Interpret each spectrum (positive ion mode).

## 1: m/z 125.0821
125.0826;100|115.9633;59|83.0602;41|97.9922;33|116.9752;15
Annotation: Tentative composition C5H9N4+. Retention 10.3 min.

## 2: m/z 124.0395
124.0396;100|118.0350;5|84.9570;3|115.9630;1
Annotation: Tentative composition C6H6NO2+. A better scan would help confirm this. Retention 10.3 min.

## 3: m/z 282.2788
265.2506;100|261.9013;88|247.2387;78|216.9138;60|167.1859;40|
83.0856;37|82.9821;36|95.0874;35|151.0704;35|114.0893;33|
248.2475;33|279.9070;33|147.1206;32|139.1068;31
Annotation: Neutral losses: NH3 to 265.2506. Formula: undetermined. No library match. Retention 10.3 min.

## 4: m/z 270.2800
270.2794;100 = C17H36NO+ precursor|228.2317;77 = C14H30NO+|116.1065;17 = C6H14NO+|141.9947;9|163.0828;9|
208.0062;8|228.1935;8|124.0824;8|230.1075;8|229.2352;7|
159.1208;7|156.0504;7|189.0107;6|235.0195;6
Annotation: C17H36NO+; most likely C17H35NO as [M+H]+. No structure assigned. Confidence 0.74. Retention 10.4 min.

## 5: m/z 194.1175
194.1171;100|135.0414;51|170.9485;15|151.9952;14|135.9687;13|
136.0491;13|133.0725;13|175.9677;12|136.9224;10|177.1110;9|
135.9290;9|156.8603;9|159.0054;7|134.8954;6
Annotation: Tentative composition C11H16NO2+. A better scan would help confirm this. Much of the strong signal is not assigned to this ion. Retention 10.4 min.

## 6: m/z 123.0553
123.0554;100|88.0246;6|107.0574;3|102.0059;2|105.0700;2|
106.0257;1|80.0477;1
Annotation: Tentative composition C6H7N2O+. Retention 10.5 min.

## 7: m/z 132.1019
86.0970;100 = C5H12N+|132.1018;61 = C6H14NO2+ precursor|111.0212;25|88.0052;16|120.0251;7|
112.0168;5|110.0120;4|89.9085;4|91.0115;4|86.0548;3|
117.9605;3|121.9675;3|86.0759;3
Annotation: Tentatively Leucine, CC(C)CC(N)C(=O)O or a related isomer (C6H13NO2, [M+H]+). Class: Carboxylic acids and derivatives. A better scan would help confirm this. Confidence 0.57. Retention 10.6 min.
Structure candidates for C6H13NO2 [M+H]+, most likely first: Leucine, CC(C)CC(N)C(=O)O 57%; Isoleucine, CCC(C)C(N)C(=O)O 8%; something else 35%

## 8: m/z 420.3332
171.1371;100 = C10H19O2+|172.1422;13|173.1404;13|153.0517;10|330.2489;10|
404.8593;9|171.1136;9|397.4102;9|204.0302;8|80.9476;7|
127.1082;7|230.1593;7|359.1705;7|123.9678;7
Annotation: [M+NH4]+ of C22H42O6; probably Triethylene glycol bis(2-ethylhexanoate), CCCCC(CC)C(=O)OCCOCCOCCOC(=O)C(CC)CCCC or a near isomer. A better scan would help confirm this. Confidence 0.70. Retention 10.6 min.
Structure candidates for C22H42O6 [M+NH4]+, most likely first: Triethylene glycol bis(2-ethylhexanoate), CCCCC(CC)C(=O)OCCOCCOCCOC(=O)C(CC)CCCC 33%; 2-[2-(2-octanoyloxyethoxy)ethoxy]ethyl octanoate, CCCCCCCC(=O)OCCOCCOCCOC(=O)CCCCCCC 3%; something else 64%

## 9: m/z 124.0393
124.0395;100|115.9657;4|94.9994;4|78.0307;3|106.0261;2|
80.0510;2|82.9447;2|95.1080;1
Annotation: C6H6NO2+; most likely C6H5NO2 as [M+H]+. No structure assigned. Retention 10.7 min.

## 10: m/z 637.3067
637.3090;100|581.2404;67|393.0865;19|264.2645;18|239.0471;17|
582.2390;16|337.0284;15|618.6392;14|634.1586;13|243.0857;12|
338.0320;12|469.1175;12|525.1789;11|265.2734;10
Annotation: Neutral losses: C4H8 to 581.2404. Formula: undetermined. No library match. Retention 10.8 min.

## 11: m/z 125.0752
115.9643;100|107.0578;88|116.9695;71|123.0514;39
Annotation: Reads as inorganic or metal-containing ion. A better scan would help confirm this. Confidence 0.66. Retention 10.8 min.

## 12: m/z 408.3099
250.1787;100 = C15H24NO2+|221.1776;77 = C14H23NO+•|266.1767;50|362.3065;31 = C23H40NO2+|81.0183;28 = CH5O4+|
80.9473;25|164.1088;24|206.1503;16|141.0145;14|184.0728;14 = C9H12O4+•|
226.8939;13|248.1670;13|367.0277;13|363.3176;13
Annotation: Tentative composition C24H42NO4+. Confidence 0.88. Retention 10.8 min.

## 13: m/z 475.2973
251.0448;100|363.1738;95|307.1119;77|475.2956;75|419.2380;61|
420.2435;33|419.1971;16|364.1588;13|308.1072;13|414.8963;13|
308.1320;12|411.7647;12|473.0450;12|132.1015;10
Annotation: Tentative composition C28H44O4P+. Retention 10.8 min.

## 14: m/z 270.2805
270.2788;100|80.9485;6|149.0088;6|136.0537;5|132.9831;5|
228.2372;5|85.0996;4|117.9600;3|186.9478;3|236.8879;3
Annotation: Tentative composition C17H36NO+. A better scan would help confirm this. Retention 10.9 min.

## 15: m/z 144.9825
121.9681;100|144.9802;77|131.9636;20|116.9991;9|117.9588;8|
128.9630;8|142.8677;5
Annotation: Reads as inorganic or metal-containing ion. Confidence 0.80. Retention 10.9 min.

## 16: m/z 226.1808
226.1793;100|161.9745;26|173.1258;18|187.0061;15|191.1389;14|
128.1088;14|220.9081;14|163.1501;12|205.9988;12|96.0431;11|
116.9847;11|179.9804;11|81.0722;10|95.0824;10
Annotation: Ion formula C13H24NO2+; adduct and structure open. A better scan would help confirm this. Much of the strong signal is not assigned to this ion. Retention 11.0 min.

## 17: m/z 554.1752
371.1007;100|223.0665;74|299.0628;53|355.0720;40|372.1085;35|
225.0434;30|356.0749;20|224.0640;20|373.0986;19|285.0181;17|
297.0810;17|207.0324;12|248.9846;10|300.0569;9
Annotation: Reads as siloxane background ion. Confidence 0.95. Retention 11.0 min.

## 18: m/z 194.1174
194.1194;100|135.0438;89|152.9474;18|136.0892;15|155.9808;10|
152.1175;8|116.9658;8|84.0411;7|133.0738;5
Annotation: Neutral losses: C3H9N to 135.0438. Ranked ion formulas (unconfirmed): C11H16NO2+ (30% of fragment height). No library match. Retention 11.0 min.

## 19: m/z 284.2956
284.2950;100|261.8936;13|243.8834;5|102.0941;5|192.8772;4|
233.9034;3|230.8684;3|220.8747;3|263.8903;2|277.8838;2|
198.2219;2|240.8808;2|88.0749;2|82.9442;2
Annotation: Tentative composition C18H38NO+. Retention 11.0 min.

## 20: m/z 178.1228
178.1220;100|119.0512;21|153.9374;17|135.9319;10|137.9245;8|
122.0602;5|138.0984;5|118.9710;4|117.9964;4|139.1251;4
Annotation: Tentative composition C11H16NO+. A better scan would help confirm this. Retention 11.1 min.

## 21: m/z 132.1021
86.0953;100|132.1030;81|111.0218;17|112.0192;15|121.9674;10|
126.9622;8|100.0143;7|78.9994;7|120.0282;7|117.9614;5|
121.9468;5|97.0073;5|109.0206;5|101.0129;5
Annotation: Neutral losses: CH2O2 to 86.0953. Ranked ion formulas (unconfirmed): C6H14NO2+ (21% of fragment height). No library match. Retention 11.1 min.

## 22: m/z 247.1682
124.0872;100 = C6H10N3+|235.9040;11|223.1475;10|107.9705;9|203.1394;7|
207.1395;7|189.1215;7|204.1150;7|227.8930;7|187.1120;5|
210.8662;5|143.0678;5
Annotation: Tentative composition C12H19N6+. A better scan would help confirm this. Confidence 0.84. Retention 11.3 min.

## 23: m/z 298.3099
256.2628;100 = C16H34NO+|298.3092;43 = C19H40NO+ precursor|257.2651;11|256.2032;4|296.2961;3|
234.0034;3|192.9043;2|216.1193;2|257.8981;2|259.2688;2|
252.1828;2|187.1067;2|212.1345;2
Annotation: C19H40NO+; most likely C19H39NO as [M+H]+. No structure assigned. Class: Fatty Acyls. A better scan would help confirm this. Confidence 0.92. Retention 11.3 min.
Structure candidates for C19H39NO [M+H]+, most likely first: Palmitoylisopropylamide, CCCCCCCCCCCCCCCC(=O)NC(C)C 30%; Hexadecanoic acid propylamide, CCCCCCCCCCCCCCCC(=O)NCCC 3%; something else 67%

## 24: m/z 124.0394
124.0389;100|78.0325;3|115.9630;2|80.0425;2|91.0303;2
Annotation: [M+H]+ of C6H5NO2; best candidate, uncertain: Picolinic acid, O=C(O)c1ccccn1. Retention 11.4 min.

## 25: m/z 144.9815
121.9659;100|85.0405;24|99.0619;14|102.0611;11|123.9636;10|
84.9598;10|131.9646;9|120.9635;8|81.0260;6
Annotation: Tentative composition C5H2N2NaS+. Much of the strong signal is not assigned to this ion. Retention 11.4 min.

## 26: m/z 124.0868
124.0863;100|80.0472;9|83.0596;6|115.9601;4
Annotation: Ion formula C6H10N3+; adduct and structure open. Retention 11.4 min.

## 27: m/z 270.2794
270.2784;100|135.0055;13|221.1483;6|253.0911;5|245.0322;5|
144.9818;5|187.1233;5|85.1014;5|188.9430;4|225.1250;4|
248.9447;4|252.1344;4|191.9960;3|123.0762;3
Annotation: Tentative composition C17H36NO+. A better scan would help confirm this. Retention 11.4 min.

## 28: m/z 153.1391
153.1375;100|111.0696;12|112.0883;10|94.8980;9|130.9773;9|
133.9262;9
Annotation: Tentative composition C9H17N2+. A better scan would help confirm this. Retention 11.5 min.

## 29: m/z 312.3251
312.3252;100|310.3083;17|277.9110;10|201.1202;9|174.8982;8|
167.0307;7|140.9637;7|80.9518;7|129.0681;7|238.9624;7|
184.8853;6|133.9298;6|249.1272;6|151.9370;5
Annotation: Tentative composition C20H42NO+. A better scan would help confirm this. Retention 11.5 min.

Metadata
Instrument: maXis
Run type: blank
Dataset: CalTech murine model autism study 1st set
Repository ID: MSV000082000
